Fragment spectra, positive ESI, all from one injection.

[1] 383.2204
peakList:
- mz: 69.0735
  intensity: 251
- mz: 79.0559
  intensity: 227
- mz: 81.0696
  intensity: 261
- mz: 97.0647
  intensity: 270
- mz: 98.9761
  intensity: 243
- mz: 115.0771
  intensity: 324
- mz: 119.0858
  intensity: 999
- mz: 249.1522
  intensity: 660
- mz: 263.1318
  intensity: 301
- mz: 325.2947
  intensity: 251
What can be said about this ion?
Low-mass fragments fit 119.0858 C9H11+, 81.0696 C6H9+. Elutes at 1.5 min.

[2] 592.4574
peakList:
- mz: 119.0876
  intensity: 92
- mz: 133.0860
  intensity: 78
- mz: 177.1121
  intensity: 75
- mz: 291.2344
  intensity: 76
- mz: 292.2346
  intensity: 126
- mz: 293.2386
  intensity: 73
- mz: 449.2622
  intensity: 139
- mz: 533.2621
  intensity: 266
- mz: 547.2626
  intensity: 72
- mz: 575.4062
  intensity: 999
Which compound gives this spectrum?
Ion formula probably C35H62NO6+. The call may need more than this one scan. Elutes at 1.6 min.

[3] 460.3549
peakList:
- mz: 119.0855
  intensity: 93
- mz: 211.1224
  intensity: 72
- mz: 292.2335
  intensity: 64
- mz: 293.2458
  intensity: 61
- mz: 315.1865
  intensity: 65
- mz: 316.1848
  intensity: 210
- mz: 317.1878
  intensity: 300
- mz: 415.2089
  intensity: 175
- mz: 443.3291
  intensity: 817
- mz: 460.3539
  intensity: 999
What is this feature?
Ion formula probably C25H48NO6+. The selected precursor is its M+2 isotope peak. Elutes at 1.6 min.

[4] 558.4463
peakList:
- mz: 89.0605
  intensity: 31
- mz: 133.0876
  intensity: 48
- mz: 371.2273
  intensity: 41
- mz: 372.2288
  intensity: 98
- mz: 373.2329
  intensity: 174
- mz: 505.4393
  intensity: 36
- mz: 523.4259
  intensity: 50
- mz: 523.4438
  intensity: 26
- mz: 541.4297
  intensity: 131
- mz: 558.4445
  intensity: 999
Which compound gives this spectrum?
Ion formula probably C28H62NO9+. The selected precursor is its M+2 isotope peak. Elutes at 1.7 min.

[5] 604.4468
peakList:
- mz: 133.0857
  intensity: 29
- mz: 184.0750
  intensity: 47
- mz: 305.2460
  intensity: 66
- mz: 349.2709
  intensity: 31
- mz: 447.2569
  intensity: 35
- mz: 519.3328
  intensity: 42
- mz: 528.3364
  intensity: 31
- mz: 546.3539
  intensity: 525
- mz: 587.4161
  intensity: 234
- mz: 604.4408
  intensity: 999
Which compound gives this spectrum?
Ion formula probably C32H62NO9+. Elutes at 1.7 min.

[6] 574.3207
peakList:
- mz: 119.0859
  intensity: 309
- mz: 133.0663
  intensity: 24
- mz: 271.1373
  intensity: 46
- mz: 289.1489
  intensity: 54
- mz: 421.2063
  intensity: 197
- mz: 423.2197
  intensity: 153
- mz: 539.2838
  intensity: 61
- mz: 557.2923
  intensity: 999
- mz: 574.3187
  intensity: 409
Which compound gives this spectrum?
Precursor loses NH3 to 557.2923. Low-mass fragments fit 119.0859 C9H11+. Elutes at 1.8 min.

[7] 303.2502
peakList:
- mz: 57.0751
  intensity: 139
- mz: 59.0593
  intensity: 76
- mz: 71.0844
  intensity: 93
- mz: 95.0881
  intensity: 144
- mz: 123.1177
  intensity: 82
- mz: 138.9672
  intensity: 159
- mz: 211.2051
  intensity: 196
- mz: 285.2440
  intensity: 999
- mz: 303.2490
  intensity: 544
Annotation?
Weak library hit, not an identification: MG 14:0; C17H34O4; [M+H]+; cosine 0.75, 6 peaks. Low-mass fragments fit 59.0593 C2H7N2+. Elutes at 2.0 min.

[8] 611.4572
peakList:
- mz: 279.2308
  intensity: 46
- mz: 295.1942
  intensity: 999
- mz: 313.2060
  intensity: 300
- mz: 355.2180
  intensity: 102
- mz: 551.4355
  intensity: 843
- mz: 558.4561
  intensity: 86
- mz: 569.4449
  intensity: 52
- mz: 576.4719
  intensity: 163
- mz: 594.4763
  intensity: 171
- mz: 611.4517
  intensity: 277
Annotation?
Candidate ion formulas, none certain: C41H59N2O2+ (62% of fragment height). Precursor loses C2H4O2 to 551.4355. Elutes at 2.4 min.

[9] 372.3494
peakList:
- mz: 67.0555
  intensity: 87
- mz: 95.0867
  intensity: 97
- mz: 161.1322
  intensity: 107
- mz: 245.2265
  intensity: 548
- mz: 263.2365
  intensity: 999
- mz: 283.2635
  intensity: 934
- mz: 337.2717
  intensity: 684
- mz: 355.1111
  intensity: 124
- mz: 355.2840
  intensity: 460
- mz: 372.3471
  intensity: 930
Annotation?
Ion formula probably C22H46NO3+. The call may need more than this one scan. Much of the strong signal is not assigned to this ion. Elutes at 2.4 min.

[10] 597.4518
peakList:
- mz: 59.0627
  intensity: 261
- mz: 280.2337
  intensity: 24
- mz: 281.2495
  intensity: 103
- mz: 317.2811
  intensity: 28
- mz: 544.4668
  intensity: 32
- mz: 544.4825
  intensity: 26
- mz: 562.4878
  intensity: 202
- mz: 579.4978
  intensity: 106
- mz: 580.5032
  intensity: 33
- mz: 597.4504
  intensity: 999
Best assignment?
Ion formula probably C36H62NaO5+. This ion alone may not settle the call. Elutes at 3.0 min.

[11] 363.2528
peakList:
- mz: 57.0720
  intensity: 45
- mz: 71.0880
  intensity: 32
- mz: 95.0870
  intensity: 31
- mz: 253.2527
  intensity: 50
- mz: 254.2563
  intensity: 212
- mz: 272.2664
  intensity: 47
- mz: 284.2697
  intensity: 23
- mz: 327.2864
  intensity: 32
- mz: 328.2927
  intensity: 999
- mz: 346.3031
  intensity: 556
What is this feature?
Ion formula probably C22H35O4+. Much of the strong signal is not assigned to this ion. Elutes at 3.3 min.

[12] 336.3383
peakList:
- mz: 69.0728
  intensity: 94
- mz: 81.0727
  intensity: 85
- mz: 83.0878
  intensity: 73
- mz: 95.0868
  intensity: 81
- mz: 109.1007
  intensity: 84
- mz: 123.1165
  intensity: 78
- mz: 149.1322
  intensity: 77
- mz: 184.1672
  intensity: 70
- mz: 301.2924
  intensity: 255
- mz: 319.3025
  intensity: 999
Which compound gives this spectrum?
Low-mass fragments fit 149.1322 C11H17+, 123.1165 C9H15+, 95.0868 C7H11+. Elutes at 3.9 min.

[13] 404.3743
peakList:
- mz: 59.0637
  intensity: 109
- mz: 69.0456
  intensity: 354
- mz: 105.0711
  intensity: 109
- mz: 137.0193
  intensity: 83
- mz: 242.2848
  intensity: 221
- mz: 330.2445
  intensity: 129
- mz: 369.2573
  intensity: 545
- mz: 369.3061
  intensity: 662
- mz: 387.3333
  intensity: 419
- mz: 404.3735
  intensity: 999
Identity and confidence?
Low-mass fragments fit 105.0711 C8H9+, 69.0456 C3H5N2+. Elutes at 3.9 min.

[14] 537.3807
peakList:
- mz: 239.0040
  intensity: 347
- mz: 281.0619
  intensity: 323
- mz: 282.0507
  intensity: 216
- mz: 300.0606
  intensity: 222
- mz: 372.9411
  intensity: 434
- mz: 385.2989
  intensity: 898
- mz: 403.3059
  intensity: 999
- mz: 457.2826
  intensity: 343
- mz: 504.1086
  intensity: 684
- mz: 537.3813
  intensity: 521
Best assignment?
No annotation. Elutes at 4.0 min.

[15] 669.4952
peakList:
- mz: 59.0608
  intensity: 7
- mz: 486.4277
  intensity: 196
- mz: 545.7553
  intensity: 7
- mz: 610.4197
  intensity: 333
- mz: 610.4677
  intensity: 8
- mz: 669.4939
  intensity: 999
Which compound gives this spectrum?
Tentatively the lipid SM 30:1;O2 (C35H71N2O6P, [M+Na]+). Confidence 0.53. Elutes at 4.5 min.
Peaks:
- 610.4197 C32H62NNaO6P+ loss of C3H9N
- 669.4939 C35H71N2NaO6P+ precursor

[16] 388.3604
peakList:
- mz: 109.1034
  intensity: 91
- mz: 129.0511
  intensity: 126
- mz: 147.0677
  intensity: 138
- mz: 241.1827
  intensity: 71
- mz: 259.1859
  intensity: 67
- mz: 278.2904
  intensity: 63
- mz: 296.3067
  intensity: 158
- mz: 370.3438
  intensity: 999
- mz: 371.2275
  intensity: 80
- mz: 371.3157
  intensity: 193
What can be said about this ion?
No confident match or formula. Elutes at 4.7 min.

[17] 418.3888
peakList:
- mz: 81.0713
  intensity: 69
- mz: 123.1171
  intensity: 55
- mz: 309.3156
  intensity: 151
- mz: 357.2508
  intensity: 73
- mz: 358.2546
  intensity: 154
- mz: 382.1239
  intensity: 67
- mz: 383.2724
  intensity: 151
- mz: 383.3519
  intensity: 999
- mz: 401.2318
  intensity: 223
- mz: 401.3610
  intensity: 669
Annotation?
Candidate ion formulas, none certain: C24H52NO4+ (46% of fragment height). If right, neutral C24H48O4, [M+NH4]+. If C24H52NO4+: fragment formulas: 401.3610 C24H49O4+, 383.3519 C24H47O3+, 309.3156 C21H41O+, 123.1171 C9H15+. Precursor loses NH3 to 401.3610, H2O + NH3 to 383.3519. Elutes at 5.2 min.

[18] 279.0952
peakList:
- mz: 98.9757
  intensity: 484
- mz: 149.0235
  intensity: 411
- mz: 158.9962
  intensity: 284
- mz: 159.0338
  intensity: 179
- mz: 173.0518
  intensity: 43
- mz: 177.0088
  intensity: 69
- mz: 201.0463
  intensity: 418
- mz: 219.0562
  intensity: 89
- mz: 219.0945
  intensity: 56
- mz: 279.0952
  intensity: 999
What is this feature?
The ion is C18H16OP+. Elutes at 5.8 min.

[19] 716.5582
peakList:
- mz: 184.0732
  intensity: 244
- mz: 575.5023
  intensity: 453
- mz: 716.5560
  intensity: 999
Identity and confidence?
Likely formula C40H78NO7P ([M+H]+, ion C40H79NO7P+). Class: Glycerophospholipids. Confidence 0.81. Elutes at 6.7 min.
Peaks:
- 184.0732 C5H15NO4P+
- 575.5023 C37H67O4+
- 716.5560 C40H79NO7P+ precursor

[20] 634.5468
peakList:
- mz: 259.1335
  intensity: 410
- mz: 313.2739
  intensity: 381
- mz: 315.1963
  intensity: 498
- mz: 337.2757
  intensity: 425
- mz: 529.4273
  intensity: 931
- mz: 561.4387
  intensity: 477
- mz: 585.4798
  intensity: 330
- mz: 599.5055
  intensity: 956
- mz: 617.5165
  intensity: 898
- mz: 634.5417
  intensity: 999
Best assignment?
Candidate ion formulas, none certain: C38H72N3O4+ (75% of fragment height). Elutes at 7.8 min.

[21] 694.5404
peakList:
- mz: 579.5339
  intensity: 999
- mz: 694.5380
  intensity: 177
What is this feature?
Candidate ion formulas, none certain: C44H72NO5+ (84% of fragment height). Elutes at 8.4 min.

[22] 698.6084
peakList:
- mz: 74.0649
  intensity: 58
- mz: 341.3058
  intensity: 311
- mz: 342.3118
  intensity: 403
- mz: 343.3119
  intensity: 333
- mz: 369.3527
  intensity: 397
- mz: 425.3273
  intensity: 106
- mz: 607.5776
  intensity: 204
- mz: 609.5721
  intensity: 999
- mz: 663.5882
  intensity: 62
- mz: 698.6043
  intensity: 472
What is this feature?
Ion formula probably C45H80NO4+. Class: Steroids and steroid derivatives. This scan alone may not settle the call. Confidence 0.86. Elutes at 8.9 min.
Peaks:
- 341.3058 C21H41O3+
- 369.3527 C27H45+
- 425.3273 C28H43NO2+•
- 607.5776 C43H75O+ loss of C2H5NO3
- 698.6043 C45H80NO4+ precursor

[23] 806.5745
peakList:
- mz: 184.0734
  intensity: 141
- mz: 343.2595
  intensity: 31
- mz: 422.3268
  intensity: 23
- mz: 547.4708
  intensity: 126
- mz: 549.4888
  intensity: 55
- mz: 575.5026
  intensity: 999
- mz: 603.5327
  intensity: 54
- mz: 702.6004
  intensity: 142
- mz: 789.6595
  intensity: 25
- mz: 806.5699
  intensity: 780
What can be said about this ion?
Tentatively the lipid PC 38:6 (C46H80NO8P, [M+H]+). Confidence 0.63. Elutes at 9.3 min.
Peaks:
- 184.0734 C5H15NO4P+
- 547.4708 C35H63O4+
- 549.4888 C35H65O4+
- 575.5026 C37H67O4+
- 603.5327 C39H71O4+
- 806.5699 C46H81NO8P+ precursor

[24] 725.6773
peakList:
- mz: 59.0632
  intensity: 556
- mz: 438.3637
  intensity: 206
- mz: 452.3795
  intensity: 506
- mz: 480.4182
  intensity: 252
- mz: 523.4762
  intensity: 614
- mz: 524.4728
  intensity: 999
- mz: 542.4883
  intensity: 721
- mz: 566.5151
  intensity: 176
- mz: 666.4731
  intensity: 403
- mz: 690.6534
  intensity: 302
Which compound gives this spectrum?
Ion formula probably C44H89N2O5+. This ion alone may not settle the call. Elutes at 9.5 min.

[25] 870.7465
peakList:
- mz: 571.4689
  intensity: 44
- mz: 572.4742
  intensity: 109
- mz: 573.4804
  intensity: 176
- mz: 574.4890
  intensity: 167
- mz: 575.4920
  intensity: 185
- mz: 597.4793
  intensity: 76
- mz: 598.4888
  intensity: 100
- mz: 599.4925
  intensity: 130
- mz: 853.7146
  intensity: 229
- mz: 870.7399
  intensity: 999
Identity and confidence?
The ion is C55H98NO6+. Class: Glycerolipids. The selected precursor is its M+2 isotope peak. Confidence 0.91. Elutes at 9.9 min.

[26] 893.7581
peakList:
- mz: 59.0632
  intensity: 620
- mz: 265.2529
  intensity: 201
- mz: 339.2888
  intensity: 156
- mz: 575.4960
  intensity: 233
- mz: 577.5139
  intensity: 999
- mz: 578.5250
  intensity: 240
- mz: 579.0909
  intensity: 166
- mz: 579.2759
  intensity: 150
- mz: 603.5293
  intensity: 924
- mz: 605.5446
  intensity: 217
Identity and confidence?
Ion formula probably C56H102NaO6+. Confidence 0.54. Elutes at 10.6 min.
Peaks:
- 265.2529 C18H33O+
- 577.5139 C35H70NaO4+
- 603.5293 C37H72NaO4+
- 605.5446 C37H74NaO4+

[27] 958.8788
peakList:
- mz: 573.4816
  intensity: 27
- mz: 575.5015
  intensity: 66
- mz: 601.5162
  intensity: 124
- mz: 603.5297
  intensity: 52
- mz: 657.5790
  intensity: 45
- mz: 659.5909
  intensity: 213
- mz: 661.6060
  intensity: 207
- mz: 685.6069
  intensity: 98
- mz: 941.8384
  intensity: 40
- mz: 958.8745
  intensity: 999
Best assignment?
The ion is C61H116NO6+. Class: Glycerolipids. Confidence 1.00. Elutes at 11.2 min.
Peaks:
- 575.5015 C37H67O4+
- 601.5162 C39H69O4+
- 657.5790 C43H77O4+
- 661.6060 C42H79NO4+•
- 958.8745 C61H116NO6+ precursor

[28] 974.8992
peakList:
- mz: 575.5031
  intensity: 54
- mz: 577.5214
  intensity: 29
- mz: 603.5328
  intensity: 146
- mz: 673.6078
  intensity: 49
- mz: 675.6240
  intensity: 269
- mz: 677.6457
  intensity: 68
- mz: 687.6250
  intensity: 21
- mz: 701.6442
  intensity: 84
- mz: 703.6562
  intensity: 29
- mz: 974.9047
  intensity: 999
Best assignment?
Ion formula probably C62H118NO6+. The selected precursor is its M+2 isotope peak. Confidence 0.77. Elutes at 11.5 min.

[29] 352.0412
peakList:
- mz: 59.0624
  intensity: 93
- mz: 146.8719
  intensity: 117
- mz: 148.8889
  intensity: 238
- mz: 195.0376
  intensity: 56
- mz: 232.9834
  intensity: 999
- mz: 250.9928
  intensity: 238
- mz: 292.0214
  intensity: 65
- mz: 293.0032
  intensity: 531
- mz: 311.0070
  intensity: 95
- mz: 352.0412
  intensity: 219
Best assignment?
Candidate ion formulas, none certain: C14H14N3O4S2+ (53% of fragment height). Elutes at 11.8 min.

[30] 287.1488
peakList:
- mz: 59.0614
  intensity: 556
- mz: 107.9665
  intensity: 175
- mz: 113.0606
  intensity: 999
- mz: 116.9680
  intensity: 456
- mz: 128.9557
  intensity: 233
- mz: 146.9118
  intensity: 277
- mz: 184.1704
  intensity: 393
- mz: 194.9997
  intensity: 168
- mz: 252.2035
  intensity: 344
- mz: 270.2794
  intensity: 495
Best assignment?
Low-mass fragments fit 113.0606 C6H9O2+, 59.0614 C2H7N2+. Elutes at 15.5 min.

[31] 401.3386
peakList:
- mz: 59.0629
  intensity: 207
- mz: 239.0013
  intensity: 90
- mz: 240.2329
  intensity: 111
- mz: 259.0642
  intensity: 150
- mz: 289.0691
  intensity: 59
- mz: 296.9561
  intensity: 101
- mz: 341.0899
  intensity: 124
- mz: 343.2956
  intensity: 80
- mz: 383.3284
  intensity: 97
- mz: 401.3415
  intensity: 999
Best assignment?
Precursor loses H2O to 383.3284. Elutes at 15.6 min.

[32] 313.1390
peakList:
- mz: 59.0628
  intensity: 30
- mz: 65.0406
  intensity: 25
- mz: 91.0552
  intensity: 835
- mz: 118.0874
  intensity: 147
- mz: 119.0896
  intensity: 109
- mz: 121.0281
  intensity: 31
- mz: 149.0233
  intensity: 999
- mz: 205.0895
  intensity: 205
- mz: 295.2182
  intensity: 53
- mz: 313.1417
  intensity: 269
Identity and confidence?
Candidate ion formulas, none certain: C14H21N2O6+ (62% of fragment height). If right, neutral C14H20N2O6, [M+H]+. If C14H21N2O6+: main product ions: 149.0233 C8H5O3+, 118.0874 C5H12NO2+, 91.0552 C7H7+. Elutes at 17.9 min.

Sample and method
Sample origin: Homo sapiens
Clinical group: healthy control
Method: positive mode QTOF
Material: fasted plasma
Project: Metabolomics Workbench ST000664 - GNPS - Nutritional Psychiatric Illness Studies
